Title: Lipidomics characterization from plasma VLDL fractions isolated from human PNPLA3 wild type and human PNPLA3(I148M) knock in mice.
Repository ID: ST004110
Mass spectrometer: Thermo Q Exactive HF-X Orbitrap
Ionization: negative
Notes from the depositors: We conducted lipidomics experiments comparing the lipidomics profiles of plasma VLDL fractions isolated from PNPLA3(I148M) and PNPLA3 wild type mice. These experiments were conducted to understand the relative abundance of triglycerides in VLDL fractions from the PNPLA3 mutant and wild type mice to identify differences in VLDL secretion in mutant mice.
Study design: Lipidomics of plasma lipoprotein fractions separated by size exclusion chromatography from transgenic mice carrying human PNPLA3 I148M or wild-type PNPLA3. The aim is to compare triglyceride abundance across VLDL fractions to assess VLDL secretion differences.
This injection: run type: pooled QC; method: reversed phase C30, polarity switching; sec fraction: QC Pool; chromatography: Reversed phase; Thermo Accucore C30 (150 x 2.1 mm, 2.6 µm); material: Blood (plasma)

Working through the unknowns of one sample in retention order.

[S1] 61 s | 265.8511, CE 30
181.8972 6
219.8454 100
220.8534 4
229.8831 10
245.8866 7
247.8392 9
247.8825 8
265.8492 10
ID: Likely inorganic or metal-containing ion.

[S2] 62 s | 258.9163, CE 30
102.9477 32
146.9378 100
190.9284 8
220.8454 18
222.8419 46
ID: Likely inorganic or metal-containing ion.

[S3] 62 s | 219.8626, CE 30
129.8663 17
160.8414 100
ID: Likely inorganic or metal-containing ion. The spectrum may be mixed.

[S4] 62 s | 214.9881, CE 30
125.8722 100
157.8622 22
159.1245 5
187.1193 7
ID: Likely inorganic or metal-containing ion.

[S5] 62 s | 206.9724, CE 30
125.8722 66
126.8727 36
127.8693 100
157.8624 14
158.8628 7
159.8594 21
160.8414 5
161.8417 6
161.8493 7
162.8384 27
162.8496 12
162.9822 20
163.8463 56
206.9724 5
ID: Likely inorganic or metal-containing ion. The spectrum may be mixed.

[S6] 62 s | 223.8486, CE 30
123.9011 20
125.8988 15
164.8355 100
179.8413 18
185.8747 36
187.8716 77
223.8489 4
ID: Likely inorganic or metal-containing ion.

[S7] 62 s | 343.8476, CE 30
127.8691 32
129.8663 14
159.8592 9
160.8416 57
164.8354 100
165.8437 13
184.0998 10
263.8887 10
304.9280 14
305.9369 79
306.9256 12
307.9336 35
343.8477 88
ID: Likely inorganic or metal-containing ion. The spectrum may be mixed.

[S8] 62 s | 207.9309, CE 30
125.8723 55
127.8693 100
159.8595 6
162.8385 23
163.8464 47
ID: Likely inorganic or metal-containing ion. The spectrum may be mixed.

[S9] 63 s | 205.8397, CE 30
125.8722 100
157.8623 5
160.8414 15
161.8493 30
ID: Likely inorganic or metal-containing ion.

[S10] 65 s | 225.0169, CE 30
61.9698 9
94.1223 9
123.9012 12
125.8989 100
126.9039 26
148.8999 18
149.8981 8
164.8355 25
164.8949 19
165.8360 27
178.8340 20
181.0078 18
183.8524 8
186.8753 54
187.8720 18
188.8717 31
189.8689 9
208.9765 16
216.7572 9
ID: Likely inorganic or metal-containing ion.

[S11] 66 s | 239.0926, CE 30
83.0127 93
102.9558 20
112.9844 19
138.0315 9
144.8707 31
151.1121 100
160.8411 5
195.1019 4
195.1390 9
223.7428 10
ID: Ion formula probably C12H15O5-. This spectrum alone may not be enough to confirm it.

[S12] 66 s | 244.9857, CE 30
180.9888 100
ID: Candidate ion formulas, none certain: C10H10ClOS2- (score 0.49, explains 59%).

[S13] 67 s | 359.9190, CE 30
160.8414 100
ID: Likely inorganic or metal-containing ion.

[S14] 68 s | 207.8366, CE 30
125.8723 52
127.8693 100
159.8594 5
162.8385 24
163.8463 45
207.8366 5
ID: Likely inorganic or metal-containing ion.

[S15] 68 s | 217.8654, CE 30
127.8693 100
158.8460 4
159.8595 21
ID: Likely inorganic or metal-containing ion.

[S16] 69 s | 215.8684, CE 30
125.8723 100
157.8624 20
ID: Likely inorganic or metal-containing ion.
